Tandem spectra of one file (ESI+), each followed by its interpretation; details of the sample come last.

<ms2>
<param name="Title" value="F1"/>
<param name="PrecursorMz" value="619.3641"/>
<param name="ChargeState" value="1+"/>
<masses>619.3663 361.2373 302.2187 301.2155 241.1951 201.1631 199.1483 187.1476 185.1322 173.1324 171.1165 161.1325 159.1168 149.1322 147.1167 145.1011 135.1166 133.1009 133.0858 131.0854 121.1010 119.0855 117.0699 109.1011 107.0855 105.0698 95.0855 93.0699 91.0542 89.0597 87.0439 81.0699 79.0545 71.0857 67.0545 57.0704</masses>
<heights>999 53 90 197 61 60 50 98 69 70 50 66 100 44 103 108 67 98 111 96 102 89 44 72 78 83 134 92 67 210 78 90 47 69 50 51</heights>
<assignment>"precursor" "" "" "C20H29O2+" "C18H25+" "C15H21+" "C15H19+" "C14H19+" "C14H17+" "C13H17+" "C13H15+" "C12H17+" "C12H15+" "C11H17+" "C11H15+" "C11H13+" "C10H15+" "C10H13+" "C6H13O3+" "C10H11+" "C9H13+" "C9H11+" "C9H9+" "C8H13+" "C8H11+" "C8H9+" "C7H11+" "C7H9+" "C7H7+" "C4H9O2+" "C4H7O2+" "C6H9+" "C6H7+" "C5H11+" "C5H7+" "C4H9+"</assignment>
</ms2>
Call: Ion C29H56NaO12+, likely [M+Na]+ of C29H56O12; structure open. Another ion of the same compound would help confirm this. Confidence 0.81. It comes off at 6.3 min.

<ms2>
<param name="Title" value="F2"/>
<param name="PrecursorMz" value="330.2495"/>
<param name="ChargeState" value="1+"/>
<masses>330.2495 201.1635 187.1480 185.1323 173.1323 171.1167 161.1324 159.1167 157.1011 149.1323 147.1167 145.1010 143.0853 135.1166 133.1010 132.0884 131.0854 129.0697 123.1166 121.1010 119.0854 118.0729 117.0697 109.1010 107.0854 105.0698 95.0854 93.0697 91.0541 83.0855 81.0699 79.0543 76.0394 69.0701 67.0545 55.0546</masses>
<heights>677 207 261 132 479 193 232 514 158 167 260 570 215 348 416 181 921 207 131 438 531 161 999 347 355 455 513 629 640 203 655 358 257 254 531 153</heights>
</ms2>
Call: By mass alone: 149.1323 C11H17+, 147.1167 C11H15+, 135.1166 C10H15+, 133.1010 C10H13+, 129.0697 C10H9+, 123.1166 C9H15+, 121.1010 C9H13+, 119.0854 C9H11+, 117.0697 C9H9+, 109.1010 C8H13+, 107.0854 C8H11+, 105.0698 C8H9+, 95.0854 C7H11+, 93.0697 C7H9+, 91.0541 C7H7+, 83.0855 C6H11+, 81.0699 C6H9+, 79.0543 C6H7+, 76.0394 C2H6NO2+, 69.0701 C5H9+, 67.0545 C5H7+, 55.0546 C4H7+. Commonly read as 91.0541 (benzyl or tropylium), though other structures fit. Formula: undetermined. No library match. It comes off at 6.3 min.

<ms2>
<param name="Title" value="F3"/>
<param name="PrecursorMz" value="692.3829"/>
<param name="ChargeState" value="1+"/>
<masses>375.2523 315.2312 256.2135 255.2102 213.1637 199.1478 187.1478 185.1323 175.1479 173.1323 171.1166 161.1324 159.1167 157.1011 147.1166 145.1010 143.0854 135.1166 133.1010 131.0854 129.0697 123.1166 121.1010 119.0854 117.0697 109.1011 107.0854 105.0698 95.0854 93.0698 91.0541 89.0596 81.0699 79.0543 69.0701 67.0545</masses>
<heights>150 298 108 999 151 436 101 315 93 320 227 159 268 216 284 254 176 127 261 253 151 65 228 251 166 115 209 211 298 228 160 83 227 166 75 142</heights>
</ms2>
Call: Ranked ion formulas (unconfirmed): C33H58NO14+, score 0.60. The first would be C33H54O14 as [M+NH4]+. Under C33H58NO14+: fragment formulas: 375.2523 C23H35O4+, 315.2312 C21H31O2+, 255.2102 C19H27+, 213.1637 C16H21+, 199.1478 C15H19+, 187.1478 C14H19+, 185.1323 C14H17+, 175.1479 C13H19+, 173.1323 C13H17+, 171.1166 C13H15+, 161.1324 C12H17+, 159.1167 C12H15+, 157.1011 C12H13+, 147.1166 C11H15+, 145.1010 C11H13+, 143.0854 C11H11+, 135.1166 C10H15+, 133.1010 C10H13+, 131.0854 C10H11+, 129.0697 C10H9+, 123.1166 C9H15+, 121.1010 C9H13+, 119.0854 C9H11+, 117.0697 C9H9+, 109.1011 C8H13+, 107.0854 C8H11+, 105.0698 C8H9+, 95.0854 C7H11+, 93.0698 C7H9+, 91.0541 C7H7+, 89.0596 C4H9O2+, 81.0699 C6H9+, 79.0543 C6H7+, 69.0701 C5H9+, 67.0545 C5H7+. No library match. It comes off at 6.3 min.

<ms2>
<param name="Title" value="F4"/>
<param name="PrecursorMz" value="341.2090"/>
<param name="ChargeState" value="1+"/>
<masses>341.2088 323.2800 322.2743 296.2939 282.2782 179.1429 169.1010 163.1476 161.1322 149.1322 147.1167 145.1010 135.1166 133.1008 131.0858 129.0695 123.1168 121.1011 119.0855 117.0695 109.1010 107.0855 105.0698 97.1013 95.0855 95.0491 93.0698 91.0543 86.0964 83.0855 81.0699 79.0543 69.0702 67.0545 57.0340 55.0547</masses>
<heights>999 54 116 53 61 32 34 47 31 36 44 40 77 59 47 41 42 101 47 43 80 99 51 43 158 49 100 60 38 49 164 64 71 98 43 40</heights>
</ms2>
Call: By mass alone: 169.1010 C13H13+, 163.1476 C12H19+, 161.1322 C12H17+, 149.1322 C11H17+, 147.1167 C11H15+, 145.1010 C11H13+, 135.1166 C10H15+, 133.1008 C10H13+, 131.0858 C10H11+, 129.0695 C10H9+, 123.1168 C9H15+, 121.1011 C9H13+, 119.0855 C9H11+, 117.0695 C9H9+, 109.1010 C8H13+, 107.0855 C8H11+, 105.0698 C8H9+, 97.1013 C7H13+, 95.0855 C7H11+, 95.0491 C6H7O+, 93.0698 C7H9+, 91.0543 C7H7+, 86.0964 C5H12N+, 83.0855 C6H11+, 81.0699 C6H9+, 79.0543 C6H7+, 69.0702 C5H9+, 67.0545 C5H7+, 57.0340 C3H5O+, 55.0547 C4H7+. Commonly read as 91.0543 (benzyl or tropylium), 86.0964 (leucine or isoleucine immonium), though other structures fit. Formula: undetermined. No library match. It comes off at 6.3 min.

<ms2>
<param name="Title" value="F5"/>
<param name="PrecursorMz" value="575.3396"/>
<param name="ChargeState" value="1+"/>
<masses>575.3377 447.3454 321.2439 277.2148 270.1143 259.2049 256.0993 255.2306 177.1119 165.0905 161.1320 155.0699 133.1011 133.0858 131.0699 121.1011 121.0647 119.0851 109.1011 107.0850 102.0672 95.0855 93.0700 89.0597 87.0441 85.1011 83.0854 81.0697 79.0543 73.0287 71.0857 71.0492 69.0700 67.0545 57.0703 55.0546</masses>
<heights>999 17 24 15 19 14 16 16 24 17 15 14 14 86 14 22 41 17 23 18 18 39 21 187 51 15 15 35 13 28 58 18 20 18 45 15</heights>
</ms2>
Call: By mass alone: 161.1320 C12H17+, 133.1011 C10H13+, 133.0858 C6H13O3+, 121.1011 C9H13+, 121.0647 C8H9O+, 119.0851 C9H11+, 109.1011 C8H13+, 107.0850 C8H11+, 95.0855 C7H11+, 93.0700 C7H9+, 89.0597 C4H9O2+, 87.0441 C4H7O2+, 85.1011 C6H13+, 83.0854 C6H11+, 81.0697 C6H9+, 79.0543 C6H7+, 73.0287 C3H5O2+, 71.0857 C5H11+, 71.0492 C4H7O+, 69.0700 C5H9+, 67.0545 C5H7+, 57.0703 C4H9+, 55.0546 C4H7+. Commonly read as 133.0858 (polyethylene glycol unit), 89.0597 (polyethylene glycol unit), though other structures fit. Ranked ion formulas (unconfirmed): C29H51O11+, score 0.29. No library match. It comes off at 6.4 min.

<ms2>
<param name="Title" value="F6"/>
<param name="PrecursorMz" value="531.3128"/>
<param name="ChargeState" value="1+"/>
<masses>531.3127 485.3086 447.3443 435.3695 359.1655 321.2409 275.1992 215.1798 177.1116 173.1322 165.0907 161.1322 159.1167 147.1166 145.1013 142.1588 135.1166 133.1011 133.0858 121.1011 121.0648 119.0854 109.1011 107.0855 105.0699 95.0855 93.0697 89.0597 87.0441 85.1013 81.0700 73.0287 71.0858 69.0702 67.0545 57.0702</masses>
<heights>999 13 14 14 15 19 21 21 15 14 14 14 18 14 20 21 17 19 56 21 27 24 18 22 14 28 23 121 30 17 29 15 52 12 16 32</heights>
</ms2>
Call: Losses from the precursor: CH2O2 to 485.3086. By mass alone: 173.1322 C13H17+, 161.1322 C12H17+, 159.1167 C12H15+, 147.1166 C11H15+, 145.1013 C11H13+, 142.1588 C9H20N+, 135.1166 C10H15+, 133.1011 C10H13+, 133.0858 C6H13O3+, 121.1011 C9H13+, 121.0648 C8H9O+, 119.0854 C9H11+, 109.1011 C8H13+, 107.0855 C8H11+, 105.0699 C8H9+, 95.0855 C7H11+, 93.0697 C7H9+, 89.0597 C4H9O2+, 87.0441 C4H7O2+, 85.1013 C6H13+, 81.0700 C6H9+, 73.0287 C3H5O2+, 71.0858 C5H11+, 69.0702 C5H9+, 67.0545 C5H7+, 57.0702 C4H9+. Commonly read as 133.0858 (polyethylene glycol unit), 89.0597 (polyethylene glycol unit), though other structures fit. Formula: undetermined. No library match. It comes off at 6.4 min.

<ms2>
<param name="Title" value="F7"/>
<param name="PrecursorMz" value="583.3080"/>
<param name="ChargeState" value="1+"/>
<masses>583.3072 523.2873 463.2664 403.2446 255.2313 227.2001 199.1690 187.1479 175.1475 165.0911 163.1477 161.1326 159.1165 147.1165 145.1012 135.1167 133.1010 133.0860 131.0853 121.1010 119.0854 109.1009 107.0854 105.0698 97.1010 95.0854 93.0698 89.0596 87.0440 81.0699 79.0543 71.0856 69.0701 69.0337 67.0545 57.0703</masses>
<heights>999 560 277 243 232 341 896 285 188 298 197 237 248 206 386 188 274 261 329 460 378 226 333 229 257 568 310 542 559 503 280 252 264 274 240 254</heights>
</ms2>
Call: Losses from the precursor: C2H4O2 to 523.2873, C6H12O6 to 403.2446. By mass alone: 163.1477 C12H19+, 161.1326 C12H17+, 159.1165 C12H15+, 147.1165 C11H15+, 145.1012 C11H13+, 135.1167 C10H15+, 133.1010 C10H13+, 133.0860 C6H13O3+, 131.0853 C10H11+, 121.1010 C9H13+, 119.0854 C9H11+, 109.1009 C8H13+, 107.0854 C8H11+, 105.0698 C8H9+, 97.1010 C7H13+, 95.0854 C7H11+, 93.0698 C7H9+, 89.0596 C4H9O2+, 87.0440 C4H7O2+, 81.0699 C6H9+, 79.0543 C6H7+, 71.0856 C5H11+, 69.0701 C5H9+, 69.0337 C4H5O+, 67.0545 C5H7+, 57.0703 C4H9+. Commonly read as 133.0860 (polyethylene glycol unit), 89.0596 (polyethylene glycol unit), though other structures fit. Ranked ion formulas (unconfirmed): C30H47O11+, score 0.16. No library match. It comes off at 6.4 min.

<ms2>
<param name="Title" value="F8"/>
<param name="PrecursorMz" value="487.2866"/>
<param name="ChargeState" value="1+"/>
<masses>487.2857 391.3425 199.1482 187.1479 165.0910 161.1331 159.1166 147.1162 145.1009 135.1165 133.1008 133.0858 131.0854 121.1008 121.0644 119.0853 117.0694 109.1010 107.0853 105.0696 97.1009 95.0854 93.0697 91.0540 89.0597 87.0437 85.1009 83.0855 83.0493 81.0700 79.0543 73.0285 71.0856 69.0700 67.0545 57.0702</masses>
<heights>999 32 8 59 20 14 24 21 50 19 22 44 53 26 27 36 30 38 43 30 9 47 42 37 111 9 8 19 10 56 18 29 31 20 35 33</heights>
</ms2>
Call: By mass alone: 161.1331 C12H17+, 159.1166 C12H15+, 147.1162 C11H15+, 145.1009 C11H13+, 135.1165 C10H15+, 133.1008 C10H13+, 133.0858 C6H13O3+, 131.0854 C10H11+, 121.1008 C9H13+, 119.0853 C9H11+, 117.0694 C9H9+, 109.1010 C8H13+, 107.0853 C8H11+, 105.0696 C8H9+, 97.1009 C7H13+, 95.0854 C7H11+, 93.0697 C7H9+, 91.0540 C7H7+, 89.0597 C4H9O2+, 87.0437 C4H7O2+, 85.1009 C6H13+, 83.0855 C6H11+, 83.0493 C5H7O+, 81.0700 C6H9+, 79.0543 C6H7+, 73.0285 C3H5O2+, 71.0856 C5H11+, 69.0700 C5H9+, 67.0545 C5H7+, 57.0702 C4H9+. Commonly read as 133.0858 (polyethylene glycol unit), 91.0540 (benzyl or tropylium), 89.0597 (polyethylene glycol unit), though other structures fit. Formula: undetermined. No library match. It comes off at 6.4 min.

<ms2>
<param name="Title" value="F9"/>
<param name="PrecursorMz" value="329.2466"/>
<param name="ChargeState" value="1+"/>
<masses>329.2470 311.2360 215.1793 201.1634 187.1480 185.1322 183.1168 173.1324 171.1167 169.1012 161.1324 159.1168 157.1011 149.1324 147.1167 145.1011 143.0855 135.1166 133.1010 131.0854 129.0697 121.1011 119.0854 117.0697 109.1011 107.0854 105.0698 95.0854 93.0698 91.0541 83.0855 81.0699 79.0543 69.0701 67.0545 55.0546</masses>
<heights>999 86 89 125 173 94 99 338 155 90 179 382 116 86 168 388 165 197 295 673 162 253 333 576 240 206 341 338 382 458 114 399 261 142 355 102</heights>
<assignment>"precursor" "C22H31O+ (loss of H2O)" "C16H23+" "C15H21+" "C14H19+" "C14H17+" "C14H15+" "C13H17+" "C13H15+" "C13H13+" "C12H17+" "C12H15+" "C12H13+" "C11H17+" "C11H15+" "C11H13+" "C11H11+" "C10H15+" "C10H13+" "C10H11+" "C10H9+" "C9H13+" "C9H11+" "C9H9+" "C8H13+" "C8H11+" "C8H9+" "C7H11+" "C7H9+" "C7H7+" "C6H11+" "C6H9+" "C6H7+" "C5H9+" "C5H7+" "C4H7+"</assignment>
</ms2>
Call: Probably FA 22:5;O, C22H34O3, as [M+H-H2O]+. Confidence 0.84. It comes off at 6.5 min.

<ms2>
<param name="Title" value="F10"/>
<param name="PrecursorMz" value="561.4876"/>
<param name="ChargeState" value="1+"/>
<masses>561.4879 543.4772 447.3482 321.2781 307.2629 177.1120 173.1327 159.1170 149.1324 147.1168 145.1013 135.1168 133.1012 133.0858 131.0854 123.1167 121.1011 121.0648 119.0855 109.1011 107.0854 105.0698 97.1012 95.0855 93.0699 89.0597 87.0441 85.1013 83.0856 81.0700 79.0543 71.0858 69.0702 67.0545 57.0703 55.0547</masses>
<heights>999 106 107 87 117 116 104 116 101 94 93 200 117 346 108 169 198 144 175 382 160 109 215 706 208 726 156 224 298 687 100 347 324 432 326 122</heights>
<assignment>"precursor" "C36H63O3+ (loss of H2O)" "C28H47O4+" "C21H37O2+" "C20H35O2+" "" "C13H17+" "C12H15+" "C11H17+" "C11H15+" "C11H13+" "C10H15+" "C10H13+" "" "C10H11+" "C9H15+" "C9H13+" "C8H9O+" "C9H11+" "C8H13+" "C8H11+" "C8H9+" "C7H13+" "C7H11+" "C7H9+" "" "C4H7O2+" "C6H13+" "C6H11+" "C6H9+" "C6H7+" "C5H11+" "C5H9+" "C5H7+" "C4H9+" "C4H7+"</assignment>
</ms2>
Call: Best ion formula, uncertain: C36H65O4+. Confidence 0.56. It comes off at 6.5 min.

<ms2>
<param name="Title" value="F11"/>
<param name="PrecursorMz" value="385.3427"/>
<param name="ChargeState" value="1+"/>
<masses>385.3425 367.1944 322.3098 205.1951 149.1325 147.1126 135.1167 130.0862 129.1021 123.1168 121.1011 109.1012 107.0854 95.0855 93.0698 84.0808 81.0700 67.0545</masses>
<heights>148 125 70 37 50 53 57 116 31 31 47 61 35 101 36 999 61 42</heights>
<assignment>"precursor" "" "C21H40NO+ (loss of CH5NO2)" "" "C11H17+" "C6H15N2O2+" "C10H15+" "C6H12NO2+" "" "" "C9H13+" "C8H13+" "" "C7H11+" "" "C5H10N+" "C6H9+" "C5H7+"</assignment>
</ms2>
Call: Ion C22H45N2O3+, likely [M+H]+ of C22H44N2O3; structure open. Likely class: Carboxylic acids and derivatives. Confidence 0.94. It comes off at 6.6 min.
Structure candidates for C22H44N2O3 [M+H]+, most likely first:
18% 2-amino-6-(hexadecanoylamino)hexanoic acid, CCCCCCCCCCCCCCCC(=O)NCCCCC(N)C(=O)O
12% Lys-C16:0, CCCCCCCCCCCCCCCC(=O)NC(CCCCN)C(=O)O
70% something else

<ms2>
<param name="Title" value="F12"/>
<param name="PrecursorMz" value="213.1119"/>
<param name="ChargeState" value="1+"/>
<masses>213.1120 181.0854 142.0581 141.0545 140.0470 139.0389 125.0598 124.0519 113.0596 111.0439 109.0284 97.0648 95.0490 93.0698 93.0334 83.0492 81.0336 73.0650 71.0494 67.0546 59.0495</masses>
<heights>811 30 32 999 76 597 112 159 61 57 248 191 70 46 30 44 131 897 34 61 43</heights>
<assignment>"precursor" "" "" "C7H9O3+ (loss of C4H8O)" "" "C7H7O3+ (loss of C4H10O)" "C7H9O2+ (loss of C4H8O2)" "C7H8O2+•" "C6H9O2+" "C6H7O2+" "C6H5O2+" "C6H9O+" "C6H7O+" "C7H9+" "" "C5H7O+" "C5H5O+" "C4H9O+" "" "C5H7+" "C3H7O+"</assignment>
</ms2>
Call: Ion C11H17O4+, likely [M+H]+ of C11H16O4; structure open. Confidence 0.84. It comes off at 6.7 min.

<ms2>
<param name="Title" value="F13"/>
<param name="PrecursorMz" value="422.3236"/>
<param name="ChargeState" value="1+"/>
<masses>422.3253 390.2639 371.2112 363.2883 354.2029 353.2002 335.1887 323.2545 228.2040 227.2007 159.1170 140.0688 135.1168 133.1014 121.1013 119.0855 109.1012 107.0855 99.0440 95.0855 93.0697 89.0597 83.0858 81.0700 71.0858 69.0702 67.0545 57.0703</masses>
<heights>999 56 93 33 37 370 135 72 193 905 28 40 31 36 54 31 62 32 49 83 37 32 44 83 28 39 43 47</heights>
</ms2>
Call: By mass alone: 121.1013 C9H13+, 109.1012 C8H13+, 99.0440 C5H7O2+, 95.0855 C7H11+, 81.0700 C6H9+, 57.0703 C4H9+. Formula: undetermined. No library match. It comes off at 6.7 min.

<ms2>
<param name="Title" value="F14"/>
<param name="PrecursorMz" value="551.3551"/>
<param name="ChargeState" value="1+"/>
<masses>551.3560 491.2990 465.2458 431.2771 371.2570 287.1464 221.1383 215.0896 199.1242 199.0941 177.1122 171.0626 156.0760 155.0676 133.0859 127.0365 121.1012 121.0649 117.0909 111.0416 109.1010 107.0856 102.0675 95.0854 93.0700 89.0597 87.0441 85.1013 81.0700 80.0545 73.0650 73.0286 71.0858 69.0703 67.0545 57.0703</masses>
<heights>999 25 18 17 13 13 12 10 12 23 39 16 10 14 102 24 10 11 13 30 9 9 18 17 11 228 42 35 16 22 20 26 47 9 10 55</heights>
<assignment>"precursor" "C26H44NaO7+ (loss of C3H8O)" "C23H38NaO8+ (loss of C6H14)" "" "C22H36NaO3+" "C12H24NaO6+" "" "C8H16NaO5+" "" "C8H16NaO4+" "" "C6H12NaO4+" "" "C6H12NaO3+" "" "C4H8NaO3+" "C9H13+" "C8H9O+" "C6H13O2+" "C4H8NaO2+" "C8H13+" "C8H11+" "" "C7H11+" "C7H9+" "" "C4H7O2+" "C6H13+" "C6H9+" "" "C4H9O+" "C3H5O2+" "C5H11+" "C5H9+" "C5H7+" "C4H9+"</assignment>
</ms2>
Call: Best ion formula, uncertain: C29H52NaO8+. Confidence 0.59. It comes off at 6.7 min.
Structure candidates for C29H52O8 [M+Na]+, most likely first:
6% CCCCCCCCCc1ccc(OCCOCCOCCOCCOCCOCCOCCO)cc1
5% CCCCCCC(C)(C)c1ccc(OCCOCCOCCOCCOCCOCCOCCO)cc1
89% something else

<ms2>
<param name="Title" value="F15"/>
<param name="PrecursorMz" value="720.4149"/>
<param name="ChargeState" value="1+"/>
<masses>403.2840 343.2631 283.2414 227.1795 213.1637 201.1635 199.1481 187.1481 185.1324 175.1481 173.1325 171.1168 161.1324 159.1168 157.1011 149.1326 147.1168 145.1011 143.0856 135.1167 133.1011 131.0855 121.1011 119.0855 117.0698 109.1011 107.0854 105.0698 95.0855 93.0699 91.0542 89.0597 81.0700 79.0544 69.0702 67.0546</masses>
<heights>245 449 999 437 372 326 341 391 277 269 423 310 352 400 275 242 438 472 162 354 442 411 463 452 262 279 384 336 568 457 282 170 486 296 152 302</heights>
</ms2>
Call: Ranked ion formulas (unconfirmed): C35H62NO14+, score 0.54. The first would be C35H58O14 as [M+NH4]+. Under C35H62NO14+: assigned ions: 403.2840 C25H39O4+, 343.2631 C23H35O2+, 283.2414 C21H31+, 227.1795 C17H23+, 213.1637 C16H21+, 201.1635 C15H21+, 199.1481 C15H19+, 187.1481 C14H19+, 185.1324 C14H17+, 175.1481 C13H19+, 173.1325 C13H17+, 171.1168 C13H15+, 161.1324 C12H17+, 159.1168 C12H15+, 157.1011 C12H13+, 149.1326 C11H17+, 147.1168 C11H15+, 145.1011 C11H13+, 143.0856 C11H11+, 135.1167 C10H15+, 133.1011 C10H13+, 131.0855 C10H11+, 121.1011 C9H13+, 119.0855 C9H11+, 117.0698 C9H9+, 109.1011 C8H13+, 107.0854 C8H11+, 105.0698 C8H9+, 95.0855 C7H11+, 93.0699 C7H9+, 91.0542 C7H7+, 89.0597 C4H9O2+, 81.0700 C6H9+, 79.0544 C6H7+, 69.0702 C5H9+, 67.0546 C5H7+. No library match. It comes off at 6.7 min.

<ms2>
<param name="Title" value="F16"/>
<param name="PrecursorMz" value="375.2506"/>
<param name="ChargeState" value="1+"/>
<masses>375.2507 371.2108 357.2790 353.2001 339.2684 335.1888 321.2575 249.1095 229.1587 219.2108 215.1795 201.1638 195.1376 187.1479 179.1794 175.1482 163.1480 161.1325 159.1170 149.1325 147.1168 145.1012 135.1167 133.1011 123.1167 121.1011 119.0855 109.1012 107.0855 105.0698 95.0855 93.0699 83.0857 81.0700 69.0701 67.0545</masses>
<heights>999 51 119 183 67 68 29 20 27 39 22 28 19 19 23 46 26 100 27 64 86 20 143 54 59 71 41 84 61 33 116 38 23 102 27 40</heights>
<assignment>"precursor" "" "" "" "" "" "" "" "C16H21O+" "C16H27+" "C16H23+" "C15H21+" "C12H19O2+" "C14H19+" "C13H23+" "C13H19+" "C12H19+" "C12H17+" "C12H15+" "C11H17+" "C11H15+" "C11H13+" "C10H15+" "C10H13+" "C9H15+" "C9H13+" "C9H11+" "C8H13+" "C8H11+" "C8H9+" "C7H11+" "C7H9+" "C6H11+" "C6H9+" "C5H9+" "C5H7+"</assignment>
</ms2>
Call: Best ion formula, uncertain: C23H35O4+. This scan alone may not settle the call. Confidence 0.73. It comes off at 6.7 min.

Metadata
Organism: Homo sapiens
Acquired on: Q Exactive
Study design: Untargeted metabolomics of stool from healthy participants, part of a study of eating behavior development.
Method: C18 RP-UHPLC, Q Exactive, positive mode
Material: stool
Extract: ethanol-water (9:1)
Clinical group: healthy
Data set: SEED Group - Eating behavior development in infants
Keywords: Metabolomics
Repository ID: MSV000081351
